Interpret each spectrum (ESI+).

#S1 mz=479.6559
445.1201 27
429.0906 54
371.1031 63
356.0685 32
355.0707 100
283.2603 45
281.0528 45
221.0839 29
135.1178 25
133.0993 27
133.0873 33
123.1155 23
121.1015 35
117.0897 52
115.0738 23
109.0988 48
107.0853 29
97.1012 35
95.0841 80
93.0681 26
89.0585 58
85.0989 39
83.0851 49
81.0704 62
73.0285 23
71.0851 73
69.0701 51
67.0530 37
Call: Small ions: 121.1015 C9H13+, 107.0853 C8H11+, 97.1012 C7H13+, 73.0285 C3H5O2+, 69.0701 C5H9+. RT = 12.6 min

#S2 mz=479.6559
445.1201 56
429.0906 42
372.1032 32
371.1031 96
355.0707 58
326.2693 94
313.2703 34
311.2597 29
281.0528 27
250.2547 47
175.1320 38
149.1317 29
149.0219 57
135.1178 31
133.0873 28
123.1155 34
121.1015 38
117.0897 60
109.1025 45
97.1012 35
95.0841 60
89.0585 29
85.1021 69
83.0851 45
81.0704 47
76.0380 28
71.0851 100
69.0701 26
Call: Small ions: 121.1015 C9H13+, 97.1012 C7H13+, 69.0701 C5H9+. RT = 12.6 min

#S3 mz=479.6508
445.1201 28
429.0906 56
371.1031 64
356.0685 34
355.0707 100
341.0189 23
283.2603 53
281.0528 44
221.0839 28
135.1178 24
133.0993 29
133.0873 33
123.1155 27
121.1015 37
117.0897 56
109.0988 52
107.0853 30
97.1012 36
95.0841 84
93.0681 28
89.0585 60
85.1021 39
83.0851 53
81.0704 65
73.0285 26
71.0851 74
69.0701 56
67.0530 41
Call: Small ions: 121.1015 C9H13+, 107.0853 C8H11+, 97.1012 C7H13+, 73.0285 C3H5O2+, 69.0701 C5H9+. RT = 12.6 min

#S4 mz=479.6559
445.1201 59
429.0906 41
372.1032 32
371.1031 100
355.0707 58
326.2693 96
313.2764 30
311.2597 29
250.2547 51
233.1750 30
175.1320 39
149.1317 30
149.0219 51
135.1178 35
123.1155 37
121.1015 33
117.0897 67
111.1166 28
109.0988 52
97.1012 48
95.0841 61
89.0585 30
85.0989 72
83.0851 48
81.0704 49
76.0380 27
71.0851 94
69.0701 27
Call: Small ions: 121.1015 C9H13+, 111.1166 C8H15+, 97.1012 C7H13+, 69.0701 C5H9+. RT = 12.6 min

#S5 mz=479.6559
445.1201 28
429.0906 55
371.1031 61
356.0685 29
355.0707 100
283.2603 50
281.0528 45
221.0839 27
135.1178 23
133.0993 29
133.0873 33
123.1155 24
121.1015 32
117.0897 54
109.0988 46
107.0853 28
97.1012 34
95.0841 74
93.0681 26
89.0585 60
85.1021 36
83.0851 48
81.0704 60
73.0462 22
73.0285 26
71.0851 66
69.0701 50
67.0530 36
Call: Small ions: 121.1015 C9H13+, 107.0853 C8H11+, 97.1012 C7H13+, 73.0285 C3H5O2+, 69.0701 C5H9+. RT = 12.6 min

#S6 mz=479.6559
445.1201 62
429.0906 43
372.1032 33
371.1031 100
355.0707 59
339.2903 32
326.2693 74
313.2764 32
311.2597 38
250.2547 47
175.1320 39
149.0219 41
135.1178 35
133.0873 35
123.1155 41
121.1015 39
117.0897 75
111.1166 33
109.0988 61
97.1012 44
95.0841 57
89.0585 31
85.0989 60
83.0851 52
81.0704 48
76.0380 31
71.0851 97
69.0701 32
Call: Small ions: 121.1015 C9H13+, 111.1166 C8H15+, 97.1012 C7H13+, 69.0701 C5H9+. RT = 12.6 min

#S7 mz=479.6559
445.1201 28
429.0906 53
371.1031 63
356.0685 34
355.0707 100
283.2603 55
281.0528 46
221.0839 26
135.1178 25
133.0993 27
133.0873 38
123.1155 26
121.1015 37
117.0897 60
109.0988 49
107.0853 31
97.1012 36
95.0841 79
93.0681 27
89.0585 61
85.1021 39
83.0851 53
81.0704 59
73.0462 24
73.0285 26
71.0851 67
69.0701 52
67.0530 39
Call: Small ions: 121.1015 C9H13+, 107.0853 C8H11+, 97.1012 C7H13+, 73.0285 C3H5O2+, 69.0701 C5H9+. RT = 12.6 min

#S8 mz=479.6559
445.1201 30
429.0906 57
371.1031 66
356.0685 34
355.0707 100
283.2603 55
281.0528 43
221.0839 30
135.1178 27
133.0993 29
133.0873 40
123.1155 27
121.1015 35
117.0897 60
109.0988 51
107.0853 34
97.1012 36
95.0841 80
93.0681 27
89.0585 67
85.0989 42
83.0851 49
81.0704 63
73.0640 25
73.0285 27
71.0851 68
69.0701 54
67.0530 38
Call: Small ions: 121.1015 C9H13+, 107.0853 C8H11+, 97.1012 C7H13+, 73.0285 C3H5O2+, 69.0701 C5H9+. RT = 12.6 min

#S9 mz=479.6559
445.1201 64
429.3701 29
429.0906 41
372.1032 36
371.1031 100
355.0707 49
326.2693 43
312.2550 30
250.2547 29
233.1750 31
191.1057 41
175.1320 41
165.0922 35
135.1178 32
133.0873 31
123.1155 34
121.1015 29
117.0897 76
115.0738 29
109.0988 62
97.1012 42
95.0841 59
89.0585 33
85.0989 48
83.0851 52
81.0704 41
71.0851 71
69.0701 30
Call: Small ions: 121.1015 C9H13+, 97.1012 C7H13+, 69.0701 C5H9+. RT = 12.6 min

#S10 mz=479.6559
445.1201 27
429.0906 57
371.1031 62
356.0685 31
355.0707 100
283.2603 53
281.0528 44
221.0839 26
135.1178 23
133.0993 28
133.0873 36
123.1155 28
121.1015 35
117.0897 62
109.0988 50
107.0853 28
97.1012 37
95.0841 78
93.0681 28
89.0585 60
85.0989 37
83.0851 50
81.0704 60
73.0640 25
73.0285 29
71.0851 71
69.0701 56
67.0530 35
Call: Small ions: 121.1015 C9H13+, 107.0853 C8H11+, 97.1012 C7H13+, 73.0285 C3H5O2+, 69.0701 C5H9+. RT = 12.6 min

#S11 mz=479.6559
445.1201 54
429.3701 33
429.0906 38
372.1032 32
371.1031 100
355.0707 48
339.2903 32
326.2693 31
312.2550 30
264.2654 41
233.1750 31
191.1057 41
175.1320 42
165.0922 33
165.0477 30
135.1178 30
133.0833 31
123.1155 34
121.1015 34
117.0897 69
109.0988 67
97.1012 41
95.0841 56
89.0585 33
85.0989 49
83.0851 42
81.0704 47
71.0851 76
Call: Likely siloxane background ion. A better scan would help confirm this. Confidence 0.93. RT = 12.6 min

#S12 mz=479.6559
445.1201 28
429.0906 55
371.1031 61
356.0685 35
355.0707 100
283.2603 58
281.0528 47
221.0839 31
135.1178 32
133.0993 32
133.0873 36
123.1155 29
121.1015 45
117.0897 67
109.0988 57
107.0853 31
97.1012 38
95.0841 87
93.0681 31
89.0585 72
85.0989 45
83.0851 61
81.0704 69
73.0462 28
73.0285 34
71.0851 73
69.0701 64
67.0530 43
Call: Small ions: 121.1015 C9H13+, 107.0853 C8H11+, 97.1012 C7H13+, 73.0285 C3H5O2+, 69.0701 C5H9+. RT = 12.6 min

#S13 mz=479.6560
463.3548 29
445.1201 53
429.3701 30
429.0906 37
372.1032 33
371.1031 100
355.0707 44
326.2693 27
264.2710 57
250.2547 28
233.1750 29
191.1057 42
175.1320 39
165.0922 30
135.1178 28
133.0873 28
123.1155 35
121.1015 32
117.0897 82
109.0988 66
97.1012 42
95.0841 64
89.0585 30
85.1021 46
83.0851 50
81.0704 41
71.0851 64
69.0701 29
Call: Small ions: 121.1015 C9H13+, 97.1012 C7H13+, 69.0701 C5H9+. RT = 12.6 min

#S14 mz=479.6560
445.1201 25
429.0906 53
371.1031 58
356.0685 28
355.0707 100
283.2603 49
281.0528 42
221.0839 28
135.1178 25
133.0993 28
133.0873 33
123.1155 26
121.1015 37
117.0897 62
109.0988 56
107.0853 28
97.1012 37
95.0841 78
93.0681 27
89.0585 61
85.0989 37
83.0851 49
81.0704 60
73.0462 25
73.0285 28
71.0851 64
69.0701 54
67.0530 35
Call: Small ions: 121.1015 C9H13+, 107.0853 C8H11+, 97.1012 C7H13+, 73.0285 C3H5O2+, 69.0701 C5H9+. RT = 12.6 min

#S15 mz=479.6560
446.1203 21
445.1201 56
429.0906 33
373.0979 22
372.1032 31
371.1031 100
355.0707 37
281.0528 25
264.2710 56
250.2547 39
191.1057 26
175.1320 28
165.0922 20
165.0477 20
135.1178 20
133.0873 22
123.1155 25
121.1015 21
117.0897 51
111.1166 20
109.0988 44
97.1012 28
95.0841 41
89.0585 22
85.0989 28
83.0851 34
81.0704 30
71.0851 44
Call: Small ions: 121.1015 C9H13+, 111.1166 C8H15+, 97.1012 C7H13+. RT = 12.7 min

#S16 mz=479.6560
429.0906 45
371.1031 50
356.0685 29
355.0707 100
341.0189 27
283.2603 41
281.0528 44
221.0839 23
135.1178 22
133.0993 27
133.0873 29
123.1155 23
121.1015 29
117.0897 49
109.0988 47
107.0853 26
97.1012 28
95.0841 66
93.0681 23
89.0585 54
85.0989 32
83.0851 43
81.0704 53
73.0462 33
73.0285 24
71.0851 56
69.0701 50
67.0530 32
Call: Small ions: 121.1015 C9H13+, 107.0853 C8H11+, 97.1012 C7H13+, 73.0285 C3H5O2+, 69.0701 C5H9+. RT = 12.7 min

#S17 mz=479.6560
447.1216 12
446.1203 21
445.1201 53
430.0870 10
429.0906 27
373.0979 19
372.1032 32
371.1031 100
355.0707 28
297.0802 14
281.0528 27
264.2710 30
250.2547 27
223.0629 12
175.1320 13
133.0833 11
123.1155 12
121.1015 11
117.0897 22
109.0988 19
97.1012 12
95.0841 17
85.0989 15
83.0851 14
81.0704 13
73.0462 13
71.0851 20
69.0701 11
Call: Small ions: 121.1015 C9H13+, 97.1012 C7H13+, 69.0701 C5H9+. RT = 12.7 min

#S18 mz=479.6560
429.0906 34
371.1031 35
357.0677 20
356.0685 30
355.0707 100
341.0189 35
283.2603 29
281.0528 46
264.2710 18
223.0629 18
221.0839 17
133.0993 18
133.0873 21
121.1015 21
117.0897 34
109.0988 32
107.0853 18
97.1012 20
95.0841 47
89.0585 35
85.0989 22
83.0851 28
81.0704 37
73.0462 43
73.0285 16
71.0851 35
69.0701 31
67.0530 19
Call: Small ions: 121.1015 C9H13+, 107.0853 C8H11+, 97.1012 C7H13+, 73.0285 C3H5O2+, 69.0701 C5H9+. RT = 12.7 min

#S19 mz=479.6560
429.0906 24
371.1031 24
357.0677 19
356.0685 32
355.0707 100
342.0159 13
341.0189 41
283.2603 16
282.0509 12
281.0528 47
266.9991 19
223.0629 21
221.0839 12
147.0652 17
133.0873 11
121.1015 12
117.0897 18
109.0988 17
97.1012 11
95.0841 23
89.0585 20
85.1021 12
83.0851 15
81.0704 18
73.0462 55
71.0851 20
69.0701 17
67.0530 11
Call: Small ions: 147.0652 C6H11O4+, 121.1015 C9H13+, 97.1012 C7H13+, 69.0701 C5H9+. RT = 12.7 min

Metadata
Source given for the study: Water
Material: river water passive sampler extract
Method: in-house method, reversed-phase LC-HRMS
Accession: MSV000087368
